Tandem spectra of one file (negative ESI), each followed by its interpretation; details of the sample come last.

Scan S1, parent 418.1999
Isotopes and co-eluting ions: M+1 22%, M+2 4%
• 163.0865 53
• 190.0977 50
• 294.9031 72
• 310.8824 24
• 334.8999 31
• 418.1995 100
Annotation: Tentative composition C22H24N7O2-. tR 5.3 min.

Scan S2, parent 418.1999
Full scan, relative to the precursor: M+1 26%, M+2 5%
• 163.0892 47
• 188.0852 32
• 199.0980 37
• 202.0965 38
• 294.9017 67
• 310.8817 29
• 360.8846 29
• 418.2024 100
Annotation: Tentative composition C22H24N7O2-. This scan alone may not settle the call. tR 5.2 min.

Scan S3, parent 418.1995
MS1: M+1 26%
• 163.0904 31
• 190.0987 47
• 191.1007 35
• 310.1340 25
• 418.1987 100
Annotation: Ion C22H24N7O2-, likely [M-H]- of C22H25N7O2; structure open. This scan alone may not settle the call. tR 5.3 min.
Structure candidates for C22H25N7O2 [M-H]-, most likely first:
Cn1cc(-c2[nH]c3cc(NC(=O)C(N)C4CCCCC4)cc4c3c2C=NNC4=O)cn1: 0.28
other: 0.72

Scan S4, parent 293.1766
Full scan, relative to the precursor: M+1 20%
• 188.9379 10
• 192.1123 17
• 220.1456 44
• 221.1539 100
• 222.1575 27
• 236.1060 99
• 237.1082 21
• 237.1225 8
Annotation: Ion C17H25O4-, likely [M-H]- of C17H26O4; structure open. This scan alone may not settle the call. tR 5.3 min.
Structure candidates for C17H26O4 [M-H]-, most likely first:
6-Gingerol, CCCCCC(O)CC(=O)CCc1ccc(O)c(OC)c1: 0.27
Embelin, CCCCCCCC=CCCc1c(O)c(O)cc(O)c1O: 0.05
other: 0.68

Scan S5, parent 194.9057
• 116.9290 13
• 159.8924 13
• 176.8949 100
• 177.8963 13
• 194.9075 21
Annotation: Likely inorganic or metal-containing ion. tR 0.1 min.

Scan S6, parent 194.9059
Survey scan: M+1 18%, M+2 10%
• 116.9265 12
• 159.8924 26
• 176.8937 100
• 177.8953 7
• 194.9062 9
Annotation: Likely inorganic or metal-containing ion. tR 0.2 min.

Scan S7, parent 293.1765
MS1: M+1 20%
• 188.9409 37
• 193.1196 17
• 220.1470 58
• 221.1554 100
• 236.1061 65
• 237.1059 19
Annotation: Tentatively CC(C)(C)C1=CC(O)(CCC(=O)O)C=C(C(C)(C)C)C1=O or a related isomer (C17H26O4, [M-H]-). tR 5.3 min.
Structure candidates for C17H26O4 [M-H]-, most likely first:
CC(C)(C)C1=CC(O)(CCC(=O)O)C=C(C(C)(C)C)C1=O: 0.43
2-(3,5-ditert-butyl-4-hydroxyphenoxy)propanoic acid, CC(Oc1cc(C(C)(C)C)c(O)c(C(C)(C)C)c1)C(=O)O: 0.10
other: 0.47

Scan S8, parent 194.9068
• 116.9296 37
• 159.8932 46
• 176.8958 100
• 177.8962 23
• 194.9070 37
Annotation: Likely inorganic or metal-containing ion. tR 0.2 min.

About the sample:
Mass spectrometer: Bruker timsTOF
Study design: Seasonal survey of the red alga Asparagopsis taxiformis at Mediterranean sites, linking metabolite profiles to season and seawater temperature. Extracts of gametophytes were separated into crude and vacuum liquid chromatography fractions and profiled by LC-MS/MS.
Run type: blank
Project: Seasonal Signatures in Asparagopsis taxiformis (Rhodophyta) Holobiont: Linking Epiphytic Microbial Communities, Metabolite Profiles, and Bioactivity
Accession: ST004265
